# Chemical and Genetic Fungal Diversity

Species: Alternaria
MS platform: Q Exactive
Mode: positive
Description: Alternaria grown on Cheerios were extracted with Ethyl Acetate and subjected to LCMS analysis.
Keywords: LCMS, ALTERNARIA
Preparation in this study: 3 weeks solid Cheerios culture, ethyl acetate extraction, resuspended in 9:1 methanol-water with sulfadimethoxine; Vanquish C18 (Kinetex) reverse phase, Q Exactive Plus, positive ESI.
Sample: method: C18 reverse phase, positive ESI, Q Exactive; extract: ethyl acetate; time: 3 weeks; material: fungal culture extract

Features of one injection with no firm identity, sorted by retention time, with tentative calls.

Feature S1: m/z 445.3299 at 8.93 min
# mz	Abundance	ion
57.0701	19	C4H9+
69.0698	100	C5H9+
81.0697	15	C6H9+
83.0854	32	C6H11+
95.0853	16	C7H11+
107.0853	14	C8H11+
145.1008	15	C11H13+
343.2622	99	C23H35O2+
344.2656	16
393.3143	20
Which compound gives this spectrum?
Likely formula C28H44O4 ([M+H]+, ion C28H45O4+). Confidence 0.82.

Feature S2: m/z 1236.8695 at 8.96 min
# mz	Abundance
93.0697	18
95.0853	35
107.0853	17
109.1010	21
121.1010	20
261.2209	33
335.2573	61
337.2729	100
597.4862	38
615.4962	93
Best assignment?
Low-mass fragments fit 121.1010 C9H13+, 109.1010 C8H13+, 107.0853 C8H11+, 95.0853 C7H11+, 93.0697 C7H9+. Formula: undetermined. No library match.

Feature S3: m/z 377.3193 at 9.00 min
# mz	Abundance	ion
57.0701	20	C4H9+
69.0699	100	C5H9+
81.0698	19	C6H9+
83.0854	30	C6H11+
109.1010	26	C8H13+
125.1323	13	C9H17+
157.0985	17
251.1710	18
252.1779	9
253.1862	9
What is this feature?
Likely formula C28H44O2 ([M+H-2H2O]+, ion C28H41+). Class: Steroids and steroid derivatives. Confidence 0.80.
Chance of each structure for C28H44O2 [M+H-2H2O]+: 5,6-Epoxyergosterol, CC(C)C(C)C=CC(C)C1CCC2C3=CC4OC45CC(O)CCC5(C)C3CCC21C, p=0.20; CC(C)C(C)C=CC(C)C1CCC2C3=CCC4(O)CC(O)CCC4(C)C3=CCC21C (in silico), p=0.04; CC(C)C(C)C=CC(C)C1CCC2C3=CC(O)C4=CC(O)CCC4(C)C3CCC21C (in silico), p=0.04; none of these, p=0.72

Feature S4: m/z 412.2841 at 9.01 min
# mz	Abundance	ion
69.0699	57	C5H9+
83.0854	18	C6H11+
95.0854	11	C7H11+
170.1173	17	C9H16NO2+
182.1174	73	C10H16NO2+
213.1635	16	C16H21+
214.1071	100
225.1636	12	C17H21+
394.2732	25	C26H36NO2+
412.2836	55	C26H38NO3+ precursor
Annotation?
Likely formula C26H37NO3 ([M+H]+, ion C26H38NO3+). Confidence 0.79.

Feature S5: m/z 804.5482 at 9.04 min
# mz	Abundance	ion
67.0542	11	C5H7+
81.0698	13	C6H9+
86.0963	45	C5H12N+
95.0854	11	C7H11+
146.9815	100	C2H5NaO4P+
599.5020	8
621.4833	34
622.4868	8
745.4760	21	C41H71NaO8P+
804.5489	23	C44H80NNaO8P+ precursor
What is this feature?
Tentatively the lipid PC 36:4 (C44H80NO8P, [M+Na]+). Confidence 0.60.

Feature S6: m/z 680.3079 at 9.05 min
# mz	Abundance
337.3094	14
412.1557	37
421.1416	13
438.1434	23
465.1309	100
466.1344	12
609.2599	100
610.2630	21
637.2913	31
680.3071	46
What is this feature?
Formula: undetermined. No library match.

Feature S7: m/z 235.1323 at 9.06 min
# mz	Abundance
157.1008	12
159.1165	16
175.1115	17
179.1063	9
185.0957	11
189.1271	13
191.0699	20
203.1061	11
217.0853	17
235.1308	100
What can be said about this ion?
Losses from the precursor: CH4O to 203.1061, CH2O2 to 189.1271, C2H4O2 to 175.1115. Low-mass fragments fit 159.1165 C12H15+, 157.1008 C12H13+. Formula: undetermined. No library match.

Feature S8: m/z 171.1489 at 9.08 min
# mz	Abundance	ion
72.0443	28	C3H6NO+
83.0853	7	C6H11+
84.0443	2	C4H6NO+
89.0708	57	C3H9N2O+
100.1119	4	C6H14N+
130.0496	4
130.1588	3
171.1488	100	C9H19N2O+ precursor
Annotation?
Tentatively 3-Cyclohexyl-1,1-dimethylurea, CN(C)C(=O)NC1CCCCC1 (C9H18N2O, [M+H]+). Confidence 0.52.
Chance of each structure for C9H18N2O [M+H]+: 3-Cyclohexyl-1,1-dimethylurea, CN(C)C(=O)NC1CCCCC1, p=0.52; none of these, p=0.48

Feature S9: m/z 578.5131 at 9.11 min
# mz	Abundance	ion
69.0699	19	C5H9+
81.0698	21	C6H9+
83.0854	17	C6H11+
95.0854	24	C7H11+
362.3043	14
530.4917	13	C33H65NNaO2+
542.4922	100
543.4960	22
560.5026	52	C34H67NNaO3+
578.5179	16
Best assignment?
Ion formula C34H69NNaO4+; adduct and structure open. Class: Sphingolipids. This ion alone may not settle the call. Confidence 0.92.

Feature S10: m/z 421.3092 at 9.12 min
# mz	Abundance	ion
69.0699	100	C5H9+
83.0854	30	C6H11+
95.0854	20	C7H11+
173.0958	23	C12H13O+
237.1270	33	C17H17O+
263.1426	44	C19H19O+
264.1500	46	C19H20O+•
265.1578	30	C19H21O+
296.1765	20	C20H24O2+•
421.3102	29	C29H41O2+ precursor
Which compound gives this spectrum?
Tentative composition C29H41O2+. Confidence 0.56.

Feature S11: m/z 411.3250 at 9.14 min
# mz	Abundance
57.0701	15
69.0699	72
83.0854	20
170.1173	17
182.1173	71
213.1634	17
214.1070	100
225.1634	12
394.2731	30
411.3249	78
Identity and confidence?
Ion formula C28H43O2+; adduct and structure open. This scan alone may not settle the call. Much of the strong signal is not assigned to this ion.

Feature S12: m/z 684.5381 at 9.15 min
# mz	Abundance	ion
177.0880	93
207.0986	51
268.2631	39	C17H34NO+
500.4817	49	C34H62NO+
518.4922	50	C34H64NO2+
546.4873	100	C35H64NO3+
547.4908	21
564.4971	53	C35H66NO4+
606.5085	18	C37H68NO5+
624.5180	23	C37H70NO6+
Best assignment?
Tentative composition C39H74NO8+. Confidence 0.77.

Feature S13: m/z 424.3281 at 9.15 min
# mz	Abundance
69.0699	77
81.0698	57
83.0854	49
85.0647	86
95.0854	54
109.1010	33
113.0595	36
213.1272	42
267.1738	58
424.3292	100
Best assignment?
Tentative composition C29H43O2+. The selected precursor is its M+1 isotope peak. Confidence 0.65.

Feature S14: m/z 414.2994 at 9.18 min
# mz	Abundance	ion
119.0853	10	C9H11+
170.1172	36	C9H16NO2+
182.1172	18	C10H16NO2+
187.1479	10	C14H19+
196.1329	14	C11H18NO2+
214.1069	100
215.1104	17
219.2103	10	C16H27+
396.2884	43	C26H38NO2+
414.2983	63	C26H40NO3+ precursor
Identity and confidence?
Likely formula C26H39NO3 ([M+H]+, ion C26H40NO3+). Confidence 0.99.
Chance of each structure for C26H39NO3 [M+H]+: CC=C(C)C1C=CC2CC(C)CC(C)C2C1C(O)=C1C(=O)C(C(C)CC)N(C)C1=O, p=0.28; Trichobotrysin E, CC=C(C)C1C(C)=CC2CCCC(C)C2C1C(O)=C1C(=O)C(C(C)CC)N(C)C1=O, p=0.17; none of these, p=0.55

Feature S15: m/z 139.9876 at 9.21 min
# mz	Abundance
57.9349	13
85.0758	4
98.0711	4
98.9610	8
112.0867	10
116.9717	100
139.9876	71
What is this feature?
Reads as nickel adduct ion (NiC4H6N2+). Confidence 0.60.

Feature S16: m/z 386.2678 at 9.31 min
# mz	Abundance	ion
170.1172	49	C9H16NO2+
173.1322	28	C13H17+
175.1479	11	C13H19+
191.1791	17	C14H23+
196.0963	9	C10H14NO3+
196.1329	26	C11H18NO2+
214.1070	100
368.2574	60	C24H34NO2+
369.2599	10
386.2676	100	C24H36NO3+ precursor
What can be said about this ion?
Likely formula C24H35NO3 ([M+H]+, ion C24H36NO3+). Confidence 0.92.

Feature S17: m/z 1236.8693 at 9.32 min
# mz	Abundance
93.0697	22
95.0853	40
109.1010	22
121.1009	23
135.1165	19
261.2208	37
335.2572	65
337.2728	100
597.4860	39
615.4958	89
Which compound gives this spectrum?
Low-mass fragments fit 135.1165 C10H15+, 121.1009 C9H13+, 109.1010 C8H13+, 95.0853 C7H11+, 93.0697 C7H9+. Formula: undetermined. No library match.

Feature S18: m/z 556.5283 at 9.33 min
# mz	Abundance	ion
60.0445	60	C2H6NO+
69.0698	9	C5H9+
81.0698	12	C6H9+
95.0854	13	C7H11+
109.1010	8	C8H13+
282.2785	92	C18H36NO+
283.2823	10
300.2891	56	C18H38NO2+
538.5185	12	C34H68NO3+
556.5280	100	C34H70NO4+ precursor
What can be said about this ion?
Tentatively the lipid Cer 34:0;O3 (C34H69NO4, [M+H]+). Confidence 0.68.

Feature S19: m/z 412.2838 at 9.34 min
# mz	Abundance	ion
69.0698	15	C5H9+
143.0853	9	C11H11+
170.1172	17	C9H16NO2+
182.1172	69	C10H16NO2+
196.0963	10	C10H14NO3+
213.1633	15	C16H21+
214.1069	100
225.1633	10	C17H21+
394.2730	26	C26H36NO2+
412.2830	60	C26H38NO3+ precursor
Which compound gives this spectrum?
Ion formula C26H38NO3+; adduct and structure open. Class: Prenol lipids. Confidence 0.99.

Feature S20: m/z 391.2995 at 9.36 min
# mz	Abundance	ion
81.0697	7	C6H9+
107.0853	11	C8H11+
173.0957	6	C12H13O+
177.1634	6	C13H21+
183.1166	6	C14H15+
227.1426	7	C16H19O+
249.1632	7	C19H21+
275.1789	6	C21H23+
333.2569	6	C25H33+
391.2985	100	C28H39O+ precursor
Annotation?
Tentative composition C28H39O+. This ion alone may not settle the call. Confidence 0.87.

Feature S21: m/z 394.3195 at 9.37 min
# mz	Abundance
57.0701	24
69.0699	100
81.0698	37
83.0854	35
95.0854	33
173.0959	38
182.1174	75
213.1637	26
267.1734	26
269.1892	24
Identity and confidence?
Low-mass fragments fit 95.0854 C7H11+, 83.0854 C6H11+, 81.0698 C6H9+, 69.0699 C5H9+, 57.0701 C4H9+. Formula: undetermined. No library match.

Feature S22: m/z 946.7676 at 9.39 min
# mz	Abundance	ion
67.0543	84	C5H7+
81.0698	100	C6H9+
93.0698	49	C7H9+
95.0854	88	C7H11+
109.1011	73	C8H13+
121.1010	38	C9H13+
491.3716	97	C30H51O5+
531.4031	61	C33H55O5+
599.5021	92	C39H67O4+
613.4810	50	C39H65O5+
Identity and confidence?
Tentative composition C57H104NO9+.

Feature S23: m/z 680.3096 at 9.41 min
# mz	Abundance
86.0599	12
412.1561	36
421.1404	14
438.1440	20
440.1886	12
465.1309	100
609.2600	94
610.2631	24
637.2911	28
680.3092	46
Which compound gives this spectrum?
Ranked ion formulas (unconfirmed): C30H50NO16+ (score 0.82, explains 93%). If C30H50NO16+: main product ions: 438.1440 C13H28NO15+, 86.0599 C4H8NO+. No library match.

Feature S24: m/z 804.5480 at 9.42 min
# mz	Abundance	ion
67.0543	12	C5H7+
81.0698	17	C6H9+
86.0963	47	C5H12N+
95.0854	13	C7H11+
146.9815	100	C2H5NaO4P+
599.5021	9
621.4830	41
622.4852	10
745.4758	26	C41H71NaO8P+
804.5483	31	C44H80NNaO8P+ precursor
Annotation?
Tentatively the lipid PC 36:4 (C44H80NO8P, [M+Na]+). Confidence 0.60.

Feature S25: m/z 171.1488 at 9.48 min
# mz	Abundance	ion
72.0443	29	C3H6NO+
83.0853	7	C6H11+
89.0707	58	C3H9N2O+
100.1118	5	C6H14N+
130.1586	2
171.1487	100	C9H19N2O+ precursor
Best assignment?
Likely formula C9H18N2O ([M+H]+, ion C9H19N2O+). Confidence 0.89.
Chance of each structure for C9H18N2O [M+H]+: 3-Cyclohexyl-1,1-dimethylurea, CN(C)C(=O)NC1CCCCC1, p=0.28; none of these, p=0.72

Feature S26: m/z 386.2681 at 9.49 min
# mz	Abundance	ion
170.1172	40	C9H16NO2+
173.1321	23	C13H17+
175.1477	9	C13H19+
191.1790	15	C14H23+
196.0964	8	C10H14NO3+
196.1329	22	C11H18NO2+
214.1069	80
368.2573	53	C24H34NO2+
369.2604	9
386.2676	100	C24H36NO3+ precursor
Annotation?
Likely formula C24H35NO3 ([M+H]+, ion C24H36NO3+). Confidence 0.92.

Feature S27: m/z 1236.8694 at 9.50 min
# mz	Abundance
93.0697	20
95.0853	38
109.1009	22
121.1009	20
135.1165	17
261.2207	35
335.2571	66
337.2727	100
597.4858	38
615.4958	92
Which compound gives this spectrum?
Low-mass fragments fit 135.1165 C10H15+, 121.1009 C9H13+, 109.1009 C8H13+, 95.0853 C7H11+, 93.0697 C7H9+. Formula: undetermined. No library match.

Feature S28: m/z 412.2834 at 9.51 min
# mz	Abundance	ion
170.1171	17	C9H16NO2+
182.1172	69	C10H16NO2+
196.0963	10	C10H14NO3+
213.1633	15	C16H21+
214.1068	100
225.1633	10	C17H21+
231.1737	10	C16H23O+
384.2887	10	C25H38NO2+
394.2728	30	C26H36NO2+
412.2832	68	C26H38NO3+ precursor
Annotation?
Ion formula C26H38NO3+; adduct and structure open. Class: Prenol lipids. Confidence 0.99.

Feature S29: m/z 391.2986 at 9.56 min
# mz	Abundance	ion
57.0701	8	C4H9+
69.0698	45	C5H9+
81.0698	5	C6H9+
83.0854	10	C6H11+
149.0230	6
251.1426	5	C18H19O+
265.1581	8	C19H21O+
266.1660	61	C19H22O+•
267.1720	14
391.2985	100	C28H39O+ precursor
Which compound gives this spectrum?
Tentative composition C28H39O+. This ion alone may not settle the call. Confidence 0.67.

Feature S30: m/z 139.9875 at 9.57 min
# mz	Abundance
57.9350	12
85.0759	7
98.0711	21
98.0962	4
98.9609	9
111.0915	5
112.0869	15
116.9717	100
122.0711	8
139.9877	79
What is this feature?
Formula: undetermined. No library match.

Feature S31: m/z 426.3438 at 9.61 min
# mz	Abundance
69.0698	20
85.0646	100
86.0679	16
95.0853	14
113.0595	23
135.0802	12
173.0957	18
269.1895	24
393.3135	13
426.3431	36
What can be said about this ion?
Low-mass fragments fit 135.0802 C9H11O+, 113.0595 C6H9O2+, 95.0853 C7H11+, 85.0646 C5H9O+, 69.0698 C5H9+. Formula: undetermined. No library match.

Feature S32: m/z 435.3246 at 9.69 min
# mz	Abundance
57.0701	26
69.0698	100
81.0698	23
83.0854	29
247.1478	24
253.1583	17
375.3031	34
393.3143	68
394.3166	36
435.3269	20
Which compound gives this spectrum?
Losses from the precursor: C2H2O to 393.3143, C2H4O2 to 375.3031. Low-mass fragments fit 83.0854 C6H11+, 81.0698 C6H9+, 69.0698 C5H9+, 57.0701 C4H9+. Formula: undetermined. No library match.

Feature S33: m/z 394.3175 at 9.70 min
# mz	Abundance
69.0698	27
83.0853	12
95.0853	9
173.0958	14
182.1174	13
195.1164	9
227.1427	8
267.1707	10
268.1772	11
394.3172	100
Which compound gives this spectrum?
Tentative composition C28H41O+. The selected precursor is its M+1 isotope peak. Confidence 0.65.

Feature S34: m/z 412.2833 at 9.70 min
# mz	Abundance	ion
170.1171	17	C9H16NO2+
182.1172	70	C10H16NO2+
196.0962	10	C10H14NO3+
213.1633	14	C16H21+
214.1068	100
225.1633	10	C17H21+
231.1737	9	C16H23O+
384.2888	9	C25H38NO2+
394.2728	28	C26H36NO2+
412.2833	60	C26H38NO3+ precursor
Annotation?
Ion formula C26H38NO3+; adduct and structure open. Class: Prenol lipids. Confidence 0.99.
